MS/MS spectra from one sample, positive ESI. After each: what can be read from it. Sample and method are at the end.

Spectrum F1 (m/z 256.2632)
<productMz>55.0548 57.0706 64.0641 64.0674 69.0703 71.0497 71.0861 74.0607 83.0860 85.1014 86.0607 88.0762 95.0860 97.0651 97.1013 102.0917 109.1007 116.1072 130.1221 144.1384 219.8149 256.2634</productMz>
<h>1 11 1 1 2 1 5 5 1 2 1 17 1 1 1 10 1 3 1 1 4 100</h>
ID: Likely Palmitamide, CCCCCCCCCCCCCCCC(N)=O or a close isomer (C16H33NO, [M+H]+). Class: Fatty Acyls. Eluted at 6.2 min.
Annotated peaks: 55.0548 C4H7+; 57.0706 C4H9+; 69.0703 C5H9+; 71.0497 C4H7O+; 71.0861 C5H11+; 74.0607 C3H8NO+; 83.0860 C6H11+; 85.1014 C6H13+; 86.0607 C4H8NO+; 88.0762 C4H10NO+; 95.0860 C7H11+; 97.1013 C7H13+; 102.0917 C5H12NO+; 116.1072 C6H14NO+; 130.1221 C7H16NO+; 144.1384 C8H18NO+; 256.2634 C16H34NO+ precursor
Candidates for C16H33NO [M+H]+, with the chance of each: Palmitamide, CCCCCCCCCCCCCCCC(N)=O, p=88%; something else, p=12%

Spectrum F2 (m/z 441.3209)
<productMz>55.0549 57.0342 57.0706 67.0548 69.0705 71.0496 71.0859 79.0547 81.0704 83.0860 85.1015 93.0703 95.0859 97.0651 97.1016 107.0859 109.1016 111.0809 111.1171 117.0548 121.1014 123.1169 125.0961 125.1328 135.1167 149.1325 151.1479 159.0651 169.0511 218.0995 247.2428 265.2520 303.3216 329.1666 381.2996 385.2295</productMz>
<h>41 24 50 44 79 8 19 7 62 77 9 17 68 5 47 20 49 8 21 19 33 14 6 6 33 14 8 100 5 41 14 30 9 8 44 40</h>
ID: Ion C25H45O6+, likely [M+H]+ of C25H44O6; structure open. Class: Glycerolipids. Eluted at 6.3 min.
Annotated peaks: 55.0549 C4H7+; 57.0342 C3H5O+; 57.0706 C4H9+; 67.0548 C5H7+; 69.0705 C5H9+; 71.0496 C4H7O+; 71.0859 C5H11+; 79.0547 C6H7+; 81.0704 C6H9+; 83.0860 C6H11+; 85.1015 C6H13+; 93.0703 C7H9+; 95.0859 C7H11+; 97.0651 C6H9O+; 97.1016 C7H13+; 107.0859 C8H11+; 109.1016 C8H13+; 111.0809 C7H11O+; 111.1171 C8H15+; 117.0548 C5H9O3+; 121.1014 C9H13+; 123.1169 C9H15+; 125.0961 C8H13O+; 125.1328 C9H17+; 135.1167 C10H15+; 149.1325 C11H17+; 151.1479 C11H19+; 159.0651 C7H11O4+; 247.2428 C18H31+; 381.2996 C23H41O4+

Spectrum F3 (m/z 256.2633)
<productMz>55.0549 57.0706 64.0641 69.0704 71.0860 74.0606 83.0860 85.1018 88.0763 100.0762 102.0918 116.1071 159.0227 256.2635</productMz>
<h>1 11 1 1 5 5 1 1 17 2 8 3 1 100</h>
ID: Likely Palmitamide, CCCCCCCCCCCCCCCC(N)=O or a close isomer (C16H33NO, [M+H]+). Class: Fatty Acyls. Eluted at 6.3 min.
Annotated peaks: 55.0549 C4H7+; 57.0706 C4H9+; 69.0704 C5H9+; 71.0860 C5H11+; 74.0606 C3H8NO+; 83.0860 C6H11+; 85.1018 C6H13+; 88.0763 C4H10NO+; 100.0762 C5H10NO+; 102.0918 C5H12NO+; 116.1071 C6H14NO+; 256.2635 C16H34NO+ precursor
Candidates for C16H33NO [M+H]+, with the chance of each: Palmitamide, CCCCCCCCCCCCCCCC(N)=O, p=88%; something else, p=12%

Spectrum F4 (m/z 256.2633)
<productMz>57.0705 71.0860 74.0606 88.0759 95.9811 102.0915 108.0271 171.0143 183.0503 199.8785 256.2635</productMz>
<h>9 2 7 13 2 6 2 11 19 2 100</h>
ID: Ion C16H34NO+, likely [M+H]+ of C16H33NO; structure open. Eluted at 6.4 min.

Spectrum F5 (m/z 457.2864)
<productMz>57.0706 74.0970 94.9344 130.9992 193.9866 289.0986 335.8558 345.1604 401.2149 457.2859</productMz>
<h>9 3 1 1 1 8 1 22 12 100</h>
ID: Best ion formula, uncertain: C28H42O3P+. This scan alone may not settle the call. Eluted at 6.4 min.

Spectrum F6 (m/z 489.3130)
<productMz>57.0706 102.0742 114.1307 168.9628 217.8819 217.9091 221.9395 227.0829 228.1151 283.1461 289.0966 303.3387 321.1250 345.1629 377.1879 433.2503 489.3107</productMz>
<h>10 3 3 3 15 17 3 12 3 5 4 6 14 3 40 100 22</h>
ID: Ion C29H46O4P+, likely [M+H]+ of C29H45O4P; structure open. Eluted at 6.7 min.
Annotated peaks: 57.0706 C4H9+; 227.0829 C11H16O3P+; 283.1461 C15H24O3P+; 321.1250 C17H22O4P+; 377.1879 C21H30O4P+; 433.2503 C25H38O4P+; 489.3107 C29H46O4P+ precursor
Candidates for C29H45O4P [M+H]+, with the chance of each: bis(2,4-ditert-butylphenyl) methyl phosphate, COP(=O)(Oc1ccc(C(C)(C)C)cc1C(C)(C)C)Oc1ccc(C(C)(C)C)cc1C(C)(C)C, p=25%; COP(O)Oc1c(-c2cc(C(C)(C)C)cc(C(C)(C)C)c2O)cc(C(C)(C)C)cc1C(C)(C)C, p=4%; something else, p=71%

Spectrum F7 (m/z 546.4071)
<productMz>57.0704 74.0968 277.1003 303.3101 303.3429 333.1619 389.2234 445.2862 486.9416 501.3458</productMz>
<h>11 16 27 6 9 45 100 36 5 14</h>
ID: Small ions: 74.0968 C4H12N+, 57.0704 C4H9+. Eluted at 6.7 min.

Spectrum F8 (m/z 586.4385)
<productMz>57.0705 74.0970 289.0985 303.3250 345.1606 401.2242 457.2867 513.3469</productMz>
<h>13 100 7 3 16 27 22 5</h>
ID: Small ions: 74.0970 C4H12N+, 57.0705 C4H9+. Eluted at 6.7 min.

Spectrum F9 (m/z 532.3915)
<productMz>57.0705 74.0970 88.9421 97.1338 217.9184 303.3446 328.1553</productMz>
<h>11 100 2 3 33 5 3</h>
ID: Best ion formula, uncertain: C32H55NO3P+. Class: Benzene and substituted derivatives. This scan alone may not settle the call. Eluted at 6.7 min.
Annotated peaks: 57.0705 C4H9+

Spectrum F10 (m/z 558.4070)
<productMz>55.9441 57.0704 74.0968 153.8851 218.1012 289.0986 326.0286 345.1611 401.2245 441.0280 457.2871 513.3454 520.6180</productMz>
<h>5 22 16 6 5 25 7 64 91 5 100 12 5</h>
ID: Small ions: 74.0968 C4H12N+, 57.0704 C4H9+. Formula candidates: C34H57NO3P+ (score 0.23, explains 70%). Eluted at 6.7 min.

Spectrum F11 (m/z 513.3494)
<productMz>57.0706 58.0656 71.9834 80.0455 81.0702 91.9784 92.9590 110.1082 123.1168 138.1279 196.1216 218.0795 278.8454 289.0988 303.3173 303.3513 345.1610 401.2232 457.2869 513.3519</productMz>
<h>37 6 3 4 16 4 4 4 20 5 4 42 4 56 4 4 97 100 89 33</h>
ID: Best ion formula, uncertain: C32H50O3P+. Eluted at 6.7 min.

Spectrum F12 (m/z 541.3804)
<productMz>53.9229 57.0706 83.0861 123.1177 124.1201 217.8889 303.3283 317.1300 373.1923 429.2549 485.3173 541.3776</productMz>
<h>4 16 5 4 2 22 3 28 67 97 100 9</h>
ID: Best ion formula, uncertain: C34H54O3P+. Eluted at 6.8 min.

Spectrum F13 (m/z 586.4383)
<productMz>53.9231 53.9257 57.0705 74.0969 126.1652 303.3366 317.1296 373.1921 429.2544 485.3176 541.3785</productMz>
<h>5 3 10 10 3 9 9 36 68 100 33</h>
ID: Small ions: 74.0969 C4H12N+, 57.0705 C4H9+. Eluted at 6.8 min.

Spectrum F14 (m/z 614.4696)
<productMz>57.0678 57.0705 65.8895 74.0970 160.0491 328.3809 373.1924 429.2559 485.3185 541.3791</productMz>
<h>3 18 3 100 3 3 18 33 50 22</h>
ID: Small ions: 74.0970 C4H12N+, 57.0705 C4H9+. Eluted at 6.9 min.

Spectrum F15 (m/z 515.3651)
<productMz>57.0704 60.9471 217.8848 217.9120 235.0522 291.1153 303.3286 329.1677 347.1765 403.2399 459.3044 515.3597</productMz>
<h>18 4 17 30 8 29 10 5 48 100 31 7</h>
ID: Ion C32H52O3P+, likely [M+H]+ of C32H51O3P; structure open. Class: Benzene and substituted derivatives. Eluted at 6.9 min.
Annotated peaks: 57.0704 C4H9+; 235.0522 C12H12O3P+; 291.1153 C16H20O3P+; 403.2399 C24H36O3P+; 459.3044 C28H44O3P+
Candidates for C32H51O3P [M+H]+, with the chance of each: Irgafos 38, CCOP(Oc1c(C)cc(C(C)(C)C)cc1C(C)(C)C)Oc1c(C)cc(C(C)(C)C)cc1C(C)(C)C, p=21%; CCCCOP(Oc1ccc(C(C)(C)C)cc1C(C)(C)C)Oc1ccc(C(C)(C)C)cc1C(C)(C)C (in silico), p=7%; tert-butyl bis(2,4-ditert-butylphenyl) phosphite, CC(C)(C)OP(Oc1ccc(C(C)(C)C)cc1C(C)(C)C)Oc1ccc(C(C)(C)C)cc1C(C)(C)C, p=7%; something else, p=65%

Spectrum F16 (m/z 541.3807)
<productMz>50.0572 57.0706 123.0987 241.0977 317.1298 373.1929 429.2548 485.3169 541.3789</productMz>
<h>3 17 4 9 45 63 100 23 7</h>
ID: Best ion formula, uncertain: C34H54O3P+. Eluted at 7.0 min.

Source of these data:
Organisms in the study include: Botrytis cinerea, Bacillus subtilis
MS platform: Q Exactive HF
Sample: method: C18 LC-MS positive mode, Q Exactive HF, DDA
Title: Botrytis-Bacillus - Interaction
